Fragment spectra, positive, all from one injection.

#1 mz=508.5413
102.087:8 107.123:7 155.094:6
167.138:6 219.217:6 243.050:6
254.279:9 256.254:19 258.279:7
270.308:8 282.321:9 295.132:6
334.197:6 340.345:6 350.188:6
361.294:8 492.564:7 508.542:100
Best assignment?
Ion formula probably C34H70NO+. This scan alone may not settle the call. Retention time: 573 s.

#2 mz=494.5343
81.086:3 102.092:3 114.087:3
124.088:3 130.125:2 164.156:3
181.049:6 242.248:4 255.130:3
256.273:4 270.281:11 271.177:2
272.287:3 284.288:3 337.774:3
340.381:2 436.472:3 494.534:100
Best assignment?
Small ions: 102.092 C5H12NO+. Retention time: 650 s.

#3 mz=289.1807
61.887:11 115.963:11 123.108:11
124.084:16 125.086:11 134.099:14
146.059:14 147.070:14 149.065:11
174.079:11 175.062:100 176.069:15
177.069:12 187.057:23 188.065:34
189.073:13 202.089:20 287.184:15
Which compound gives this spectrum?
Ion formula probably C18H25O3+. This spectrum alone may not be enough to confirm it. Some main peaks are unassigned, so the spectrum may be mixed. Retention time: 683 s.

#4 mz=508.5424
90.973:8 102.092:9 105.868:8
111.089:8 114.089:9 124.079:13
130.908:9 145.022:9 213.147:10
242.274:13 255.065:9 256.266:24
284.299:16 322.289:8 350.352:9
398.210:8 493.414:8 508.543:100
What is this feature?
Ion formula probably C34H70NO+. This scan alone may not settle the call. Retention time: 788 s.

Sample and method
Sample origin: Pseudomonas aeruginosa
Instrument: maXis
Run details: strain: PA14; treatment: no bicarbonate (control)
Study: Bicarbonate and Pseudomonas 3D
